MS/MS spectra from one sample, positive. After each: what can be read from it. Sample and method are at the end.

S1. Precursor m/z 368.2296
m/z 72.081;8% (C4H10N+) / 110.071;100% (C5H8N3+) / 120.081;14% (C8H10N+) / 126.855;4% / 156.078;10% / 164.118;6% (C9H14N3+) / 166.061;46% (C7H8N3O2+) / 166.086;12% (C9H12NO2+) / 175.072;6% (C6H11N2O4+ loss of C11H19N3) / 202.037;3% / 209.140;14% (C10H17N4O+ loss of C7H13NO3) / 220.108;27% (C11H14N3O2+ loss of C6H16N2O2) / 223.154;4% / 237.135;59% (C11H17N4O2+ loss of C6H13NO2) / 251.149;8% / 256.142;4% / 269.161;39% (C12H21N4O3+ loss of C5H9NO) / 314.094;4% / 368.229;16% (precursor)
Result: Tentatively CC(C)CC(NC(=O)C(Cc1cnc[nH]1)NC(=O)C(N)C(C)C)C(=O)O or a related isomer (C17H29N5O4, [M+H]+). Confidence 0.52. Eluted at 79 s.
Structure candidates for C17H29N5O4 [M+H]+, most likely first: 0.12 CCC(C)C(NC(=O)C(Cc1cnc[nH]1)NC(=O)C(N)C(C)C)C(=O)O | 0.12 CC(C)CC(NC(=O)C(Cc1cnc[nH]1)NC(=O)C(N)C(C)C)C(=O)O | 0.76 none of these

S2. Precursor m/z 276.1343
m/z 57.080;5% / 66.025;5% / 71.983;5% / 77.947;5% / 188.070;100% (C11H10NO2+ loss of C3H8N2O) / 189.075;12% / 197.892;11% / 205.098;43% (C11H13N2O2+ loss of C3H5NO)
Result: [M+H]+ of C14H17N3O3; probably Alanyl-tryptophan, CC(N)C(=O)NC(Cc1c[nH]c2ccccc12)C(=O)O or a near isomer. Likely class: Carboxylic acids and derivatives. Confidence 0.72. Eluted at 102 s.
Structure candidates for C14H17N3O3 [M+H]+, most likely first: 0.72 Alanyl-tryptophan, CC(N)C(=O)NC(Cc1c[nH]c2ccccc12)C(=O)O | 0.28 none of these

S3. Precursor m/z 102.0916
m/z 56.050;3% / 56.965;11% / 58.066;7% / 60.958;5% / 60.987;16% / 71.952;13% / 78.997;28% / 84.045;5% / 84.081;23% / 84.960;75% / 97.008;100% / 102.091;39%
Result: The ion is C5H12NO+. Much of the strong signal is not assigned to this ion. Eluted at 124 s.

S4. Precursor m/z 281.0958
m/z 88.022;90% (C3H6NS+ loss of C10H11NO3) / 120.081;94% (C8H10N+ loss of C5H7NO3S) / 121.084;11% / 126.056;2% / 132.081;13% (C9H10N+ loss of C4H7NO3S) / 166.086;100% (C9H12NO2+ loss of C4H5NOS) / 167.089;3% / 178.086;9% (C10H12NO2+ loss of C3H5NOS) / 190.068;3% / 218.063;3% / 235.090;14% (C12H15N2OS+ loss of CH2O2) / 281.096;16% (precursor)
Result: [M+H]+ of C13H16N2O3S; probably 3-phenyl-2-(1,3-thiazolidine-4-carbonylamino)propanoic acid, O=C(O)C(Cc1ccccc1)NC(=O)C1CSCN1 or a near isomer. Confidence 0.71. Eluted at 147 s.
Structure candidates for C13H16N2O3S [M+H]+, most likely first: 0.71 3-phenyl-2-(1,3-thiazolidine-4-carbonylamino)propanoic acid, O=C(O)C(Cc1ccccc1)NC(=O)C1CSCN1 | 0.29 none of these

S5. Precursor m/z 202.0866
m/z 70.065;3% / 129.138;2% / 142.065;3% / 143.073;4% / 144.044;3% / 144.083;2% / 156.066;37% / 160.076;100% (C10H10NO+ loss of C2H2O) / 161.079;2% / 170.060;9% (C11H8NO+ loss of CH4O) / 202.086;14% (precursor)
Result: Best ion formula, uncertain: C12H12NO2+. Confidence 0.62. Eluted at 149 s.

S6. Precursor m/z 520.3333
m/z 60.045;8% / 70.065;100% / 71.056;6% / 72.081;14% / 84.045;13% / 84.081;38% / 86.097;55% / 87.044;6% (C4H7O2+) / 89.060;51% (C4H9O2+) / 110.071;17% / 129.103;11% / 130.049;8% / 133.086;28% (C6H13O3+) / 236.898;7% / 498.504;8% / 504.777;10%
Result: Best ion formula, uncertain: C22H50NO12+. A better scan would help confirm this. Confidence 0.78. Eluted at 173 s.

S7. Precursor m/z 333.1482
m/z 67.054;4% (C5H7+) / 86.006;16% (C3H4NS+) / 93.070;4% (C7H9+) / 97.011;20% (C5H5S+) / 106.890;3% / 109.101;13% (C8H13+) / 116.017;13% (C4H6NOS+) / 119.086;12% (C9H11+) / 130.065;7% (C9H8N+) / 137.096;35% (C9H13O+ loss of C5H12N2O4S) / 144.012;4% (C5H6NO2S+ loss of C9H19NO3) / 154.123;15% (C9H16NO+ loss of C5H9NO4S) / 169.068;16% (C9H13OS+ loss of C5H12N2O4) / 172.133;21% (C9H18NO2+ loss of C5H7NO3S) / 177.073;10% (C11H13S+ loss of C3H12N2O5) / 184.134;18% (C10H18NO2+ loss of C4H7NO3S) / 189.033;5% (C6H9N2O3S+ loss of C8H16O2) / 195.084;14% (C11H15OS+ loss of C3H10N2O4) / 197.929;3% / 212.110;58% (C11H18NOS+ loss of C3H7NO4) / 230.119;38% / 230.141;37% (C14H18N2O+•) / 231.143;4% / 240.105;20% (C12H18NO2S+ loss of C2H7NO3) / 298.110;23% / 315.137;4% (C14H23N2O4S+ loss of H2O) / 330.984;3% / 333.148;100% (precursor)
Result: Ion C14H25N2O5S+, likely [M+H]+ of C14H24N2O5S; structure open. Confidence 0.89. Eluted at 183 s.
Structure candidates for C14H24N2O5S [M+H]+, most likely first: 0.17 O=C(O)CCCCCCCC1NC(C(=O)NCC(=O)O)CS1 (in silico) | 0.83 none of these

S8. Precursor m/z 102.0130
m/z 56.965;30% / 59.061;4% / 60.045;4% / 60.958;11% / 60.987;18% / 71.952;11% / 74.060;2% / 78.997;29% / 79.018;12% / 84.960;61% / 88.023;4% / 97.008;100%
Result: Reads as inorganic or metal-containing ion. Confidence 0.80. Eluted at 186 s.

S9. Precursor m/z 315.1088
m/z 90.103;6% / 104.066;5% / 159.092;31% (C10H11N2+ loss of C5H4N2O4) / 166.864;6% / 183.973;6% / 184.087;27% (C11H10N3+ loss of C4H5NO4) / 258.086;43% / 283.083;37% (C14H11N4O3+ loss of CH4O) / 315.108;100% (precursor)
Result: Ion C15H15N4O4+, likely [M+H]+ of C15H14N4O4; structure open. Confidence 0.94. Eluted at 188 s.

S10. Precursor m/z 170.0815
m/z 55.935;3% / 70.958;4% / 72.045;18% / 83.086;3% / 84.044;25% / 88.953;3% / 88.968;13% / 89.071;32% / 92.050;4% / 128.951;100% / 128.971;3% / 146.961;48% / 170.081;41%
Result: Best ion formula, uncertain: C8H12NO3+. This ion alone may not settle the call. Much of the strong signal is not assigned to this ion. Eluted at 190 s.

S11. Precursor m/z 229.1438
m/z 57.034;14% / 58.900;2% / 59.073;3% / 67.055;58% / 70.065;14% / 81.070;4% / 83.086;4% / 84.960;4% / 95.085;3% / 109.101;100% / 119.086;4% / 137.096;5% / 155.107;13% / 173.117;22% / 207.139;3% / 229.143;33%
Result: By mass alone: 155.107 C9H15O2+, 109.101 C8H13+, 70.065 C4H8N+, 67.055 C5H7+, 57.034 C3H5O+. No formula scored well. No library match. Eluted at 193 s.

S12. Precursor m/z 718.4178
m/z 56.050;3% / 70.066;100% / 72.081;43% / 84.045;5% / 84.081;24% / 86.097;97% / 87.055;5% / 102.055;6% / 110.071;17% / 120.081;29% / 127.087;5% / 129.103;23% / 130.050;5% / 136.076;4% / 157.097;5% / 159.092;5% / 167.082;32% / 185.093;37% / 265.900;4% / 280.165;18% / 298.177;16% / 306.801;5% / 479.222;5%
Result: By mass alone: 167.082 C8H11N2O2+, 129.103 C6H13N2O+, 127.087 C6H11N2O+, 120.081 C8H10N+, 110.071 C5H8N3+, 102.055 C4H8NO2+, 87.055 C3H7N2O+, 86.097 C5H12N+, 84.081 C5H10N+, 84.045 C4H6NO+, 72.081 C4H10N+, 70.066 C4H8N+. No formula scored well. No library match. Eluted at 200 s.

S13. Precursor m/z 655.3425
m/z 70.066;64% (C4H8N+) / 72.081;33% (C4H10N+) / 84.044;6% (C4H6NO+) / 84.081;18% (C5H10N+) / 86.097;38% (C5H12N+) / 102.055;5% (C4H8NO2+) / 110.071;9% (C5H8N3+) / 120.081;8% (C8H10N+) / 129.102;11% (C6H13N2O+) / 232.053;5% / 324.191;37% / 326.148;6% (C16H21N3NaO3+) / 393.209;6% / 439.234;5% / 506.261;8% / 508.274;7% (C22H39N5NaO7+ loss of C9H9NO) / 655.343;100% (precursor)
Result: Ion C31H48N6NaO8+, likely [M+Na]+ of C31H48N6O8; structure open. This ion alone may not settle the call. Confidence 0.85. Eluted at 206 s.

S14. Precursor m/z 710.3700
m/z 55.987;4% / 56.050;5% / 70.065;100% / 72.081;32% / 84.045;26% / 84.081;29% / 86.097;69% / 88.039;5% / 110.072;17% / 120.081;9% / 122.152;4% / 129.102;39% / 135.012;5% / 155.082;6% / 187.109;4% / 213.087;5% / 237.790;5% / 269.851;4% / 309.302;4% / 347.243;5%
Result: By mass alone: 155.082 C7H11N2O2+, 129.102 C6H13N2O+, 120.081 C8H10N+, 110.072 C5H8N3+, 88.039 C3H6NO2+, 86.097 C5H12N+, 84.081 C5H10N+, 84.045 C4H6NO+, 72.081 C4H10N+, 70.065 C4H8N+, 56.050 C3H6N+. Ranked ion formulas (unconfirmed): C31H56N3O15+ (86% of fragment height). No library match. Eluted at 206 s.

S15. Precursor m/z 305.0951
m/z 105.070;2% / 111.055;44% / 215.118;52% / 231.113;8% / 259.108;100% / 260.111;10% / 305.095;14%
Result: Ranked ion formulas (unconfirmed): C15H17N2O3S+ (76% of fragment height). The first would be C15H16N2O3S as [M+H]+. Assuming C15H17N2O3S+: fragment formulas: 259.108 C14H15N2O3+, 231.113 C13H15N2O2+, 215.118 C13H15N2O+, 111.055 C5H7N2O+. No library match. Eluted at 210 s.

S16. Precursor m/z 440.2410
m/z 60.081;3% / 75.031;2% / 80.027;2% / 86.097;27% (C5H12N+) / 104.107;96% (C5H14NO+) / 125.000;5% (C2H6O4P+) / 127.011;2% / 127.899;2% / 131.074;2% / 156.129;3% / 184.074;100% (C5H15NO4P+) / 333.401;2% / 440.241;14% (precursor)
Result: A weak lead: PC 11:0, C19H38NO8P, [M+H]+. Confidence 0.94. Eluted at 212 s.

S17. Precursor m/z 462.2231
m/z 70.065;4% / 75.935;3% / 86.097;23% (C5H12N+) / 95.086;4% / 104.107;100% (C5H14NO+) / 146.982;18% (C2H5NaO4P+) / 160.912;4% / 198.210;3% / 221.944;3% / 279.156;14% / 403.149;42% (C16H29NaO8P+ loss of C3H9N) / 404.152;5% / 462.225;5% (precursor)
Result: Likely the lipid PC 11:0 (C19H38NO8P, [M+Na]+). Confidence 0.74. Eluted at 212 s.

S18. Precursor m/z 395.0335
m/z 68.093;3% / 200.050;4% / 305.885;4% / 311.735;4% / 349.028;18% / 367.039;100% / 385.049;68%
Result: Losses from the precursor: CO to 367.039, CH2O2 to 349.028. No formula scored well. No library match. Eluted at 218 s.

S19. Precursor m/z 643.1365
m/z 56.050;2% / 70.065;26% (C4H8N+) / 72.081;13% (C4H10N+) / 84.044;3% / 84.081;15% (C5H10N+) / 86.097;22% (C5H12N+) / 110.071;7% (C5H8N3+) / 120.081;3% / 129.102;8% (C6H13N2O+) / 136.076;3% / 333.063;100% / 334.066;4% / 423.280;2%
Result: Likely Sulfadimethoxine, COc1cc(NS(=O)(=O)c2ccc(N)cc2)nc(OC)n1 (C12H14N4O4S, [2M+Na]+). Likely class: Benzene and substituted derivatives. This ion alone may not settle the call. Confidence 0.74. Eluted at 218 s.

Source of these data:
Species: Mus musculus
Instrument: Q Exactive
Preparation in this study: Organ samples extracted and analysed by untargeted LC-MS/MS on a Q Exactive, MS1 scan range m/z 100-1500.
Sample: sex: female
Study: ABX 3D Mouse Plates 22-28
Accession: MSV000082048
